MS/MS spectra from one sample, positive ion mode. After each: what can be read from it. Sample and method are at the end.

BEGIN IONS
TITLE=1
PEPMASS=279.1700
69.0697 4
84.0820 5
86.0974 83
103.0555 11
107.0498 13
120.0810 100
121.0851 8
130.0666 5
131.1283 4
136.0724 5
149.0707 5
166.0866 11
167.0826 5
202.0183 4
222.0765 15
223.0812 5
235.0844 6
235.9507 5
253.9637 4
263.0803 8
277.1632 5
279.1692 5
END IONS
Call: Tentatively 2-[[(2S)-2-amino-3-phenylpropanoyl]amino]hexanoic acid, CCCCC(NC(=O)C(N)Cc1ccccc1)C(=O)O or a related isomer (C15H22N2O3, [M+H]+). Likely class: Carboxylic acids and derivatives. This scan alone may not settle the call. Confidence 0.52. RT 225 s.
Annotated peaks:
  m/z 167.0826 C8H11N2O2+
  m/z 166.0866 C9H12NO2+
  m/z 149.0707 C8H9N2O+
  m/z 120.0810 C8H10N+
  m/z 107.0498 C7H7O+
  m/z 86.0974 C5H12N+
  m/z 69.0697 C5H9+

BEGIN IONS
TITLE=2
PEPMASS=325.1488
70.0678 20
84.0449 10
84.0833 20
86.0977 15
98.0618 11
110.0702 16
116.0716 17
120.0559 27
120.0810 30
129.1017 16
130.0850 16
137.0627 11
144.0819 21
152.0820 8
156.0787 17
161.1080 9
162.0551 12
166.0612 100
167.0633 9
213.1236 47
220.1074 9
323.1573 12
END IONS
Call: By mass alone: 161.1080 C10H13N2+, 152.0820 C7H10N3O+, 120.0810 C8H10N+, 120.0559 C6H6N3+, 84.0449 C4H6NO+. Often a marker: 120.0810 (phenylalanine immonium); isomers are possible. Formula: undetermined. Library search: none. RT 196 s.

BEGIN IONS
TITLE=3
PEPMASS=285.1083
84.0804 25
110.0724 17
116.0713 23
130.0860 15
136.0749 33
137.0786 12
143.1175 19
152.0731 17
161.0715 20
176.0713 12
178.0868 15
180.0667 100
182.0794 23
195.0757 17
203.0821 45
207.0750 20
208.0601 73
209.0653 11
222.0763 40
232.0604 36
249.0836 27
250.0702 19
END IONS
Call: Precursor loses H2O + NH3 to 250.0702. By mass alone: 116.0713 C5H10NO2+, 84.0804 C5H10N+. Often a marker: 84.0804 (lysine or pipecolate immonium); isomers are possible. Formula: undetermined. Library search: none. RT 186 s.

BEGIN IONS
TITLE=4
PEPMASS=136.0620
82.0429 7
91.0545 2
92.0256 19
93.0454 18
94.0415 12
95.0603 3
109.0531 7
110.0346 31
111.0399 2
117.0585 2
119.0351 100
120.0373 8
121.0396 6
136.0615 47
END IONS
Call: Ion formula probably C5H6N5+. This spectrum alone may not be enough to confirm it. Confidence 0.83. RT 21 s.
Annotated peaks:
  m/z 136.0615 C5H6N5+ (precursor)
  m/z 119.0351 C5H3N4+ (NH3 lost)

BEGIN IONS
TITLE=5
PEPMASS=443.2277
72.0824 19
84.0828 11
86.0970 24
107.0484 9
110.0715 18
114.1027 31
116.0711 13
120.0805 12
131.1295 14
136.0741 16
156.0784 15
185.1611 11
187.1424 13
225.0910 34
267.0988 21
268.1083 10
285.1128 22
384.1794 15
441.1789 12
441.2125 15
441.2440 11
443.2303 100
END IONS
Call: By mass alone: 131.1295 C5H15N4+, 120.0805 C8H10N+, 116.0711 C5H10NO2+, 114.1027 C5H12N3+, 110.0715 C5H8N3+, 86.0970 C5H12N+. Often a marker: 120.0805 (phenylalanine immonium), 110.0715 (histidine immonium), 86.0970 (leucine or isoleucine immonium); isomers are possible. Formula: undetermined. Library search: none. RT 244 s.

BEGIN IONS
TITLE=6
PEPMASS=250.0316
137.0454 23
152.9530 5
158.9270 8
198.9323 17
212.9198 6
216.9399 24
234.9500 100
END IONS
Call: Likely inorganic or metal-containing ion. Confidence 0.80. RT 143 s.

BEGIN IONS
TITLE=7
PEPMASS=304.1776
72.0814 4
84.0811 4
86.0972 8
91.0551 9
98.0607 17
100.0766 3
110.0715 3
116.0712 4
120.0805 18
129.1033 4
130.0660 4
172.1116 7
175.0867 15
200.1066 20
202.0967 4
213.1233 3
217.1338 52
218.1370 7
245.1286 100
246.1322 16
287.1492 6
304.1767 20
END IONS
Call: Likely N=C(N)NCCCC1NC(=O)C(Cc2ccccc2)NC1=O or a close isomer (C15H21N5O2, [M+H]+). Likely class: Carboxylic acids and derivatives. Confidence 0.74. RT 192 s.
Ranked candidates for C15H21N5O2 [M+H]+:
  N=C(N)NCCCC1NC(=O)C(Cc2ccccc2)NC1=O, p=74%
  other, p=26%
Annotated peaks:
  m/z 304.1767 C15H22N5O2+ (precursor)
  m/z 245.1286 C14H17N2O2+ (CH5N3 lost)
  m/z 217.1338 C13H17N2O+ (C2H5N3O lost)
  m/z 200.1066 C13H14NO+
  m/z 175.0867 C10H11N2O+
  m/z 172.1116 C12H14N+
  m/z 129.1033 C6H13N2O+
  m/z 120.0805 C8H10N+
  m/z 98.0607 C5H8NO+
  m/z 91.0551 C7H7+
  m/z 86.0972 C5H12N+

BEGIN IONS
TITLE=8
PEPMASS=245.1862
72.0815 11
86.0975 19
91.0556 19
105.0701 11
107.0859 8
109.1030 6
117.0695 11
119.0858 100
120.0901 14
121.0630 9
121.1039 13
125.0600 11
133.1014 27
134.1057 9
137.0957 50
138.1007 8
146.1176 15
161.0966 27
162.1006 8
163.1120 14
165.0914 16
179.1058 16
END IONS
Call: By mass alone: 146.1176 C7H16NO2+, 107.0859 C8H11+, 72.0815 C4H10N+. Candidate ion formulas, none certain: C12H25N2O3+ (63% of fragment height). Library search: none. RT 231 s.

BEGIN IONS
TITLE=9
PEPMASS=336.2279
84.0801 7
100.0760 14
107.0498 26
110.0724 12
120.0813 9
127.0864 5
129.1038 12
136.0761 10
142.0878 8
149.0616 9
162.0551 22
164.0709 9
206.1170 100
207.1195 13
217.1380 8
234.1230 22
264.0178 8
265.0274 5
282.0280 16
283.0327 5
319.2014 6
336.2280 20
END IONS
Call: C18H30N3O3+; most likely C18H29N3O3 as [M+H]+. No structure assigned. This scan alone may not settle the call. Confidence 0.86. RT 203 s.
Ranked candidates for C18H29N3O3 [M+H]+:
  CC(=O)NCCCCNCCCNC(=O)CCc1ccc(O)cc1 (in silico), p=18%
  other, p=82%
Annotated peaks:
  m/z 336.2280 C18H30N3O3+ (precursor)
  m/z 319.2014 C18H27N2O3+ (NH3 lost)
  m/z 234.1230 C12H16N3O2+
  m/z 206.1170 C12H16NO2+
  m/z 164.0709 C9H10NO2+
  m/z 162.0551 C9H8NO2+
  m/z 136.0761 C8H10NO+
  m/z 127.0864 C6H11N2O+
  m/z 120.0813 C8H10N+
  m/z 107.0498 C7H7O+
  m/z 100.0760 C5H10NO+
  m/z 84.0801 C5H10N+

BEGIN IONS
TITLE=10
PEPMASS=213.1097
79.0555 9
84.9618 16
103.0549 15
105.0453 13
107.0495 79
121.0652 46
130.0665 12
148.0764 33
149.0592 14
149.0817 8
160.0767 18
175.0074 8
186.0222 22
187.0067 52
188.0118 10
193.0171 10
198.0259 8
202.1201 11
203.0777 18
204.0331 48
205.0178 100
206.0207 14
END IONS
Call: By mass alone: 105.0453 C6H5N2+. Formula: undetermined. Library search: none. RT 267 s.

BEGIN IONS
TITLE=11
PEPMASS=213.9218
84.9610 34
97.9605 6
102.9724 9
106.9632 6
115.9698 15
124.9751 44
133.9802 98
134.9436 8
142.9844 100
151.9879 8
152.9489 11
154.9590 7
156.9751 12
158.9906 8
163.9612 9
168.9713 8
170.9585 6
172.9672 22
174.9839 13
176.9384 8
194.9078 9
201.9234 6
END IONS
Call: Likely inorganic or metal-containing ion. Confidence 0.80. RT 9 s.

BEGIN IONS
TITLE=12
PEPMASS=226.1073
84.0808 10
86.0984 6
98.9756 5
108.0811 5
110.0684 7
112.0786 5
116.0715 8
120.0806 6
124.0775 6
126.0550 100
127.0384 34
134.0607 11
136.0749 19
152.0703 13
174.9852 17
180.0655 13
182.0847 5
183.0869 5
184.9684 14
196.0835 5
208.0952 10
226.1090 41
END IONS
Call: Ion formula probably C11H16NO4+. Confidence 0.89. RT 188 s.
Annotated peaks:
  m/z 226.1090 C11H16NO4+ (precursor)
  m/z 180.0655 C9H10NO3+ (C2H6O lost)
  m/z 152.0703 C8H10NO2+ (C3H6O2 lost)
  m/z 136.0749 C8H10NO+ (C3H6O3 lost)
  m/z 134.0607 C8H8NO+ (C3H8O3 lost)
  m/z 127.0384 C6H7O3+ (C5H9NO lost)
  m/z 126.0550 C6H8NO2+
  m/z 120.0806 C8H10N+
  m/z 116.0715 C5H10NO2+
  m/z 108.0811 C7H10N+
  m/z 84.0808 C5H10N+

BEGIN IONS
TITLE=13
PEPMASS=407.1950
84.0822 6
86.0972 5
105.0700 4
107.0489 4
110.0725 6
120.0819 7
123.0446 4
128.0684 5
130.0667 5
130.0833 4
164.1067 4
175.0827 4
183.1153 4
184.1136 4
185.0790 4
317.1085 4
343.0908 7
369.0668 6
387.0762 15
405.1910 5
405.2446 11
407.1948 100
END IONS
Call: The ion is C22H28N2NaO4+. This ion alone may not settle the call. RT 262 s.

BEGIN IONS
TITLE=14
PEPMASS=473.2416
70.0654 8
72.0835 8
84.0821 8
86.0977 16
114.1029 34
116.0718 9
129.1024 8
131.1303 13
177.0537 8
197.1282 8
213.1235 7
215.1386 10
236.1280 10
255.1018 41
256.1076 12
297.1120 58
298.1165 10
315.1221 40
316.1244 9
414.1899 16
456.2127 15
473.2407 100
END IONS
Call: Ion formula probably C24H33N4O6+. Confidence 0.65. RT 243 s.
Annotated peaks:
  m/z 473.2407 C24H33N4O6+ (precursor)
  m/z 456.2127 C24H30N3O6+ (NH3 lost)
  m/z 414.1899 C21H26N4O5+•
  m/z 297.1120 C18H17O4+
  m/z 255.1018 C16H15O3+
  m/z 236.1280 C13H18NO3+
  m/z 215.1386 C10H19N2O3+
  m/z 213.1235 C10H17N2O3+
  m/z 197.1282 C10H17N2O2+
  m/z 177.0537 C8H7N3O2+•
  m/z 129.1024 C6H13N2O+
  m/z 114.1029 C5H12N3+
  m/z 70.0654 C4H8N+

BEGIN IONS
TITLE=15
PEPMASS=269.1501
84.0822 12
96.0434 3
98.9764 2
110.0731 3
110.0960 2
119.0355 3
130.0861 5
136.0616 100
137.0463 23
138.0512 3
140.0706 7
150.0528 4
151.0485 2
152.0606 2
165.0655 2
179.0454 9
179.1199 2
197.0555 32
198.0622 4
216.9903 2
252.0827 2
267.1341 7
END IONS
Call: By mass alone: 140.0706 C7H10NO2+, 136.0616 C5H6N5+, 130.0861 C6H12NO2+. Often a marker: 136.0616 (protonated adenine); isomers are possible. Formula: undetermined. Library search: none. RT 46 s.

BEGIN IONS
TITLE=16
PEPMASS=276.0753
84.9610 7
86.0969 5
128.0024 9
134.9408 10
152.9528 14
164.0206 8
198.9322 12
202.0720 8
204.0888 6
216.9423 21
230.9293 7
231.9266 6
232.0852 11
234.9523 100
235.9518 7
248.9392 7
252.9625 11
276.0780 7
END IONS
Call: Likely metal adduct ion. Confidence 0.71. RT 160 s.

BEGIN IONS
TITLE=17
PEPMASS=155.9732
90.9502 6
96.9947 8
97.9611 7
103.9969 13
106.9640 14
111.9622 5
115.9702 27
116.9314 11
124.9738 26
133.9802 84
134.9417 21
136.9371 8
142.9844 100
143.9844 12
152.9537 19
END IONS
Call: Likely inorganic or metal-containing ion. Confidence 0.80. RT 96 s.

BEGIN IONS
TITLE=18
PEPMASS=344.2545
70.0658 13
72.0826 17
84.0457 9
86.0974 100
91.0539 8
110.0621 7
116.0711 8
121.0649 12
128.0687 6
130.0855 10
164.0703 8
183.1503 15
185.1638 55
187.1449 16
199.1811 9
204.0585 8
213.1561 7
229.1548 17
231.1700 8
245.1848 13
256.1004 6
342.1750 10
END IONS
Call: Ion formula probably C17H34N3O4+. Confidence 0.56. RT 234 s.
Ranked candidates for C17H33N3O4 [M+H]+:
  Leu-Val-Ile, CCC(C)C(NC(=O)C(NC(=O)C(N)CC(C)C)C(C)C)C(=O)O, p=7%
  Ile-Val-Leu, CCC(C)C(N)C(=O)NC(C(=O)NC(CC(C)C)C(=O)O)C(C)C, p=5%
  Leu-Ile-Val, CCC(C)C(NC(=O)C(N)CC(C)C)C(=O)NC(C(=O)O)C(C)C, p=4%
  Ile-Val-Ile, CCC(C)C(N)C(=O)NC(C(=O)NC(C(=O)O)C(C)CC)C(C)C, p=3%
  other, p=81%
Annotated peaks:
  m/z 231.1700 C11H23N2O3+
  m/z 229.1548 C11H21N2O3+
  m/z 199.1811 C11H23N2O+
  m/z 187.1449 C9H19N2O2+
  m/z 183.1503 C10H19N2O+
  m/z 164.0703 C9H10NO2+
  m/z 130.0855 C6H12NO2+
  m/z 121.0649 C8H9O+
  m/z 116.0711 C5H10NO2+
  m/z 91.0539 C7H7+
  m/z 86.0974 C5H12N+
  m/z 70.0658 C4H8N+

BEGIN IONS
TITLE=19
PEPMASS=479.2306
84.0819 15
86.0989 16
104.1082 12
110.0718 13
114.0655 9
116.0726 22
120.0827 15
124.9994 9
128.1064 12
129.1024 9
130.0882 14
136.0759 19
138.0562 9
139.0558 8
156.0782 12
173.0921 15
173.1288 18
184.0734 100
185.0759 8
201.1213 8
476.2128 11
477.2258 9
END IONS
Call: By mass alone: 173.1288 C8H17N2O2+, 173.0921 C7H13N2O3+, 136.0759 C8H10NO+, 129.1024 C6H13N2O+. Often a marker: 136.0759 (tyrosine immonium); isomers are possible. Formula: undetermined. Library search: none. RT 199 s.

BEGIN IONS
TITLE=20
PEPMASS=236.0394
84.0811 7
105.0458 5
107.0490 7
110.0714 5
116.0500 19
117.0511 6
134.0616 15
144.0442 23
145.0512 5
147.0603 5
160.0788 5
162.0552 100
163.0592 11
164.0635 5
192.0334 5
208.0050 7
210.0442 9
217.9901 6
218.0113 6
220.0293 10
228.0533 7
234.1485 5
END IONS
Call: By mass alone: 116.0500 C8H6N+, 107.0490 C7H7O+. Formula: undetermined. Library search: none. RT 204 s.

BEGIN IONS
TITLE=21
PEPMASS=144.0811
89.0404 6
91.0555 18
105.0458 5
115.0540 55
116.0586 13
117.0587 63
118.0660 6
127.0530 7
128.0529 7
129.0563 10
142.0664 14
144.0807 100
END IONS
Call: Ion formula probably C10H10N+. This scan alone may not settle the call. RT 191 s.

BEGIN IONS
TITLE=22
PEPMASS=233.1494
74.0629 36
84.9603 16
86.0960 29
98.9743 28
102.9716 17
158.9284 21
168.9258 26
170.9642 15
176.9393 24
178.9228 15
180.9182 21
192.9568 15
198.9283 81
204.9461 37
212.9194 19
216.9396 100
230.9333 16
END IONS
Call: Ion formula probably C10H21N2O4+. Much of the strong signal is not assigned to this ion. RT 107 s.

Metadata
Organism or sample type: Mus musculus
Instrument: maXis
Preparation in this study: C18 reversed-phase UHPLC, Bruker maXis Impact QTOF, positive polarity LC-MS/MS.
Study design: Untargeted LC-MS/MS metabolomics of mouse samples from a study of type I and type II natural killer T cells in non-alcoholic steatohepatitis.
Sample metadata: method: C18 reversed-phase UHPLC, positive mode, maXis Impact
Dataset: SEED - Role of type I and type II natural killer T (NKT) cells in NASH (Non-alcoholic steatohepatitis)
